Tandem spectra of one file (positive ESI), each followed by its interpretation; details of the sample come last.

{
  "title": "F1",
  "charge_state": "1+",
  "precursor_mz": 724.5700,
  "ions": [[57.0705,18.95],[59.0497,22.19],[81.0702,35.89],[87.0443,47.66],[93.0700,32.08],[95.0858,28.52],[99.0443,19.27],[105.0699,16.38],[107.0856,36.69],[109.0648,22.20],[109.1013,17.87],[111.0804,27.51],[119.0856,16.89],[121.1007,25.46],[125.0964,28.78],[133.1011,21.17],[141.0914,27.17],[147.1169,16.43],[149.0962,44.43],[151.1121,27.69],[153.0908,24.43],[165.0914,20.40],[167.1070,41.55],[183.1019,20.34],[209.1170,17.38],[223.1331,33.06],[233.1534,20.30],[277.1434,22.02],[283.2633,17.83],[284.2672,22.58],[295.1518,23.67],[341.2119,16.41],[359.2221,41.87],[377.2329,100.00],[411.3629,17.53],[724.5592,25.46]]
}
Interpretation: Candidate ion formulas, none certain: C42H78NO8+ (92% of fragment height); C40H79NNaO8+ (96% of fragment height). The first would be C42H77NO8 as [M+H]+. Under C42H78NO8+: fragments: 377.2329 C22H33O5+, 359.2221 C22H31O4+, 341.2119 C22H29O3+, 283.2633 C18H35O2+, 277.1434 C16H21O4+, 233.1534 C15H21O2+, 223.1331 C13H19O3+, 209.1170 C12H17O3+, 183.1019 C10H15O3+, 167.1070 C10H15O2+, 165.0914 C10H13O2+, 153.0908 C9H13O2+, 151.1121 C10H15O+, 149.0962 C10H13O+, 147.1169 C11H15+, 141.0914 C8H13O2+, 119.0856 C9H11+, 111.0804 C7H11O+, 109.1013 C8H13+, 109.0648 C7H9O+, 107.0856 C8H11+, 105.0699 C8H9+, 99.0443 C5H7O2+, 95.0858 C7H11+, 93.0700 C7H9+, 87.0443 C4H7O2+, 81.0702 C6H9+, 59.0497 C3H7O+, 57.0705 C4H9+. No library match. Retention time: 7.6 min.

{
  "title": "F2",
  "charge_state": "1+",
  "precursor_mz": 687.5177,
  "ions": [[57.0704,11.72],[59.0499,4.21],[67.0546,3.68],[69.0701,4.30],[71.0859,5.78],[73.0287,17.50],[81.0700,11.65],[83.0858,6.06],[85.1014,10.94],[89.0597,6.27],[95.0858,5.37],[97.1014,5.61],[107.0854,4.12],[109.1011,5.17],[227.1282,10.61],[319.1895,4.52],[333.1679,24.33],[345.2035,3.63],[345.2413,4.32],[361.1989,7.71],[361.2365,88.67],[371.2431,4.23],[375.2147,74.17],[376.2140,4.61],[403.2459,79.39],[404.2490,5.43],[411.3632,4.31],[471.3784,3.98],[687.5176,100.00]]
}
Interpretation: Candidate ion formulas, none certain: C42H71O7+ (90% of fragment height); C40H72NaO7+ (94% of fragment height). The first would be C42H70O7 as [M+H]+. Under C42H71O7+: main product ions: 411.3632 C29H47O+, 403.2459 C24H35O5+, 375.2147 C22H31O5+, 371.2431 C20H35O6+, 361.2365 C22H33O4+, 345.2413 C22H33O3+, 333.1679 C19H25O5+, 319.1895 C19H27O4+, 227.1282 C12H19O4+, 109.1011 C8H13+, 107.0854 C8H11+, 97.1014 C7H13+, 95.0858 C7H11+, 85.1014 C6H13+, 83.0858 C6H11+, 81.0700 C6H9+, 73.0287 C3H5O2+, 71.0859 C5H11+, 69.0701 C5H9+, 67.0546 C5H7+, 59.0499 C3H7O+, 57.0704 C4H9+. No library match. Retention time: 7.6 min.

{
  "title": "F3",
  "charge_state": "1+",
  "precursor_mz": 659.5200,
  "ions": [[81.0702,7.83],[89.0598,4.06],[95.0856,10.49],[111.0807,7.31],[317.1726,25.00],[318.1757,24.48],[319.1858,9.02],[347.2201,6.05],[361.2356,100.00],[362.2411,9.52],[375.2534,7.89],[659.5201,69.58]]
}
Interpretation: Fragments with one fitting formula: 111.0807 C7H11O+, 95.0856 C7H11+, 81.0702 C6H9+. No confident formula. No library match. Retention time: 7.6 min.

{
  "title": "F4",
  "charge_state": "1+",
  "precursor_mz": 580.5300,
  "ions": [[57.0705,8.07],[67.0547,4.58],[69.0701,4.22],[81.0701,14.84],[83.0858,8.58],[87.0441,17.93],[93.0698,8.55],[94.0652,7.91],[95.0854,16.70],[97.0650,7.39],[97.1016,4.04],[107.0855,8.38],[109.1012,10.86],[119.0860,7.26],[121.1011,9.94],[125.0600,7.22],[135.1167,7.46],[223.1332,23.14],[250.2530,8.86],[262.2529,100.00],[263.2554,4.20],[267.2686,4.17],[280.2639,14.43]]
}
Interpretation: C36H70NO4+; most likely C36H69NO4 as [M+H]+. No structure assigned. Likely class: Fatty Acyls. (p = 0.96). Retention time: 7.6 min.
Peak assignments: 57.0705 = C4H9+; 67.0547 = C5H7+; 69.0701 = C5H9+; 81.0701 = C6H9+; 83.0858 = C6H11+; 87.0441 = C4H7O2+; 93.0698 = C7H9+; 94.0652 = C6H8N+; 95.0854 = C7H11+; 97.0650 = C6H9O+; 97.1016 = C7H13+; 107.0855 = C8H11+; 109.1012 = C8H13+; 119.0860 = C9H11+; 125.0600 = C7H9O2+; 135.1167 = C10H15+; 223.1332 = C13H19O3+; 250.2530 = C17H32N+; 262.2529 = C18H32N+; 267.2686 = C18H35O+; 280.2639 = C18H34NO+

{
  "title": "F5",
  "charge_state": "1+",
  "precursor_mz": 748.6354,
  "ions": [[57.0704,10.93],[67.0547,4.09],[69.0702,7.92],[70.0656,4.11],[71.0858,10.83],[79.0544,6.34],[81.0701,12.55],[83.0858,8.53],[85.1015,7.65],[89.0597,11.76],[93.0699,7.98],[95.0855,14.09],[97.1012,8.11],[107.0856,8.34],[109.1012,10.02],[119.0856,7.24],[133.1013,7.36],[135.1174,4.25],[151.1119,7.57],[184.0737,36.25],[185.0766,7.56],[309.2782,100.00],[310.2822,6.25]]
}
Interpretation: Tentative composition C41H87N3O6P+. Another ion of the same compound would help confirm this. (p = 0.51). Retention time: 7.6 min.
Peak assignments: 57.0704 = C4H9+; 67.0547 = C5H7+; 69.0702 = C5H9+; 70.0656 = C4H8N+; 71.0858 = C5H11+; 79.0544 = C6H7+; 81.0701 = C6H9+; 83.0858 = C6H11+; 85.1015 = C6H13+; 93.0699 = C7H9+; 95.0855 = C7H11+; 97.1012 = C7H13+; 107.0856 = C8H11+; 109.1012 = C8H13+; 119.0856 = C9H11+; 135.1174 = C10H15+; 151.1119 = C10H15O+; 184.0737 = C5H15NO4P+; 309.2782 = C20H37O2+

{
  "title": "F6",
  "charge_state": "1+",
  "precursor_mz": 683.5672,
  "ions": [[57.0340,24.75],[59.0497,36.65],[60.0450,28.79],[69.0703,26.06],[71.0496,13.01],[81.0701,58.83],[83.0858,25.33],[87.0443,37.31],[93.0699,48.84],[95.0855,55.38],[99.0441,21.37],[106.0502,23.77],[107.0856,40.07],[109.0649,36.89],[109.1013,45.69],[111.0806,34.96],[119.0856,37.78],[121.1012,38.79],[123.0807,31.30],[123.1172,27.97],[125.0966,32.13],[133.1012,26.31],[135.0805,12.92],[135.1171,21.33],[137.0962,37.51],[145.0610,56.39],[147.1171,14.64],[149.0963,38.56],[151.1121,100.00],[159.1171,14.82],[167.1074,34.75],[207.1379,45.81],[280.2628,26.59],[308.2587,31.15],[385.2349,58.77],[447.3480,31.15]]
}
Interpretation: Fragments with one fitting formula: 159.1171 C12H15+, 151.1121 C10H15O+, 149.0963 C10H13O+, 147.1171 C11H15+, 145.0610 C5H9N2O3+, 135.1171 C10H15+, 123.1172 C9H15+, 119.0856 C9H11+, 111.0806 C7H11O+, 109.1013 C8H13+, 107.0856 C8H11+, 106.0502 C3H8NO3+, 95.0855 C7H11+, 93.0699 C7H9+, 87.0443 C4H7O2+, 83.0858 C6H11+, 81.0701 C6H9+, 71.0496 C4H7O+, 69.0703 C5H9+, 60.0450 C2H6NO+, 59.0497 C3H7O+, 57.0340 C3H5O+. No confident formula. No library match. Retention time: 7.6 min.

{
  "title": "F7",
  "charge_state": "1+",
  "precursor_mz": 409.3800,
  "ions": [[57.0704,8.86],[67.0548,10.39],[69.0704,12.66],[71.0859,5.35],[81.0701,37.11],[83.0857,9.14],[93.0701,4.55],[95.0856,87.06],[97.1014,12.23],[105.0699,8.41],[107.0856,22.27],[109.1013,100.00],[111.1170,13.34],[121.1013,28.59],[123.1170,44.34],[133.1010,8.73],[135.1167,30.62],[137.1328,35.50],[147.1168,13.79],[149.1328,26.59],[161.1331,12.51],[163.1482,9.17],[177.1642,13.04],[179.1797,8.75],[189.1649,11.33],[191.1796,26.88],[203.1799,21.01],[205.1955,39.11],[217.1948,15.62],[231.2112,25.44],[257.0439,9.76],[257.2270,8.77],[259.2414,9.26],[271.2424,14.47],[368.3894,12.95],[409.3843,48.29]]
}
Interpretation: Tentative composition C30H49+. This scan alone may not settle the call. (p = 0.90). Retention time: 7.6 min.
Peak assignments: 57.0704 = C4H9+; 67.0548 = C5H7+; 69.0704 = C5H9+; 71.0859 = C5H11+; 81.0701 = C6H9+; 83.0857 = C6H11+; 93.0701 = C7H9+; 95.0856 = C7H11+; 97.1014 = C7H13+; 105.0699 = C8H9+; 107.0856 = C8H11+; 109.1013 = C8H13+; 111.1170 = C8H15+; 123.1170 = C9H15+; 135.1167 = C10H15+; 137.1328 = C10H17+; 147.1168 = C11H15+; 149.1328 = C11H17+; 161.1331 = C12H17+; 163.1482 = C12H19+; 177.1642 = C13H21+; 179.1797 = C13H23+; 189.1649 = C14H21+; 191.1796 = C14H23+; 203.1799 = C15H23+; 205.1955 = C15H25+; 217.1948 = C16H25+; 231.2112 = C17H27+; 257.2270 = C19H29+; 259.2414 = C19H31+; 271.2424 = C20H31+; 409.3843 = C30H49+ (precursor)

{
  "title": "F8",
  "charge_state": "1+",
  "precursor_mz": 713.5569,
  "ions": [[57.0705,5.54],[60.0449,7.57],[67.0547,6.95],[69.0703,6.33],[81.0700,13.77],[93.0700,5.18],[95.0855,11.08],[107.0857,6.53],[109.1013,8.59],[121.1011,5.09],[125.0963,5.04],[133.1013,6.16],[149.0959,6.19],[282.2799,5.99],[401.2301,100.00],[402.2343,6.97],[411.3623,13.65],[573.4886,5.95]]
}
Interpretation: Fragments with one fitting formula: 109.1013 C8H13+, 107.0857 C8H11+, 95.0855 C7H11+, 93.0700 C7H9+, 81.0700 C6H9+, 69.0703 C5H9+, 67.0547 C5H7+, 60.0449 C2H6NO+, 57.0705 C4H9+. No confident formula. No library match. Retention time: 7.6 min.

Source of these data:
Organism or sample type: Homo sapiens
MS platform: Q Exactive
Preparation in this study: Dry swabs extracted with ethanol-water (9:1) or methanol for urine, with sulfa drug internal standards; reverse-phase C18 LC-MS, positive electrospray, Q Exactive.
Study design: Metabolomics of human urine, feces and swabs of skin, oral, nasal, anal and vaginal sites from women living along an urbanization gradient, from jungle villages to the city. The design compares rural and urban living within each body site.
Sample metadata: method: C18 positive ESI, Q Exactive; clinical group: healthy; extract: ethanol-water (9:1); material: oral cavity
Data set: Amerindians UrbanizationGradient
Tags: feces, urine, skin, urban
MassIVE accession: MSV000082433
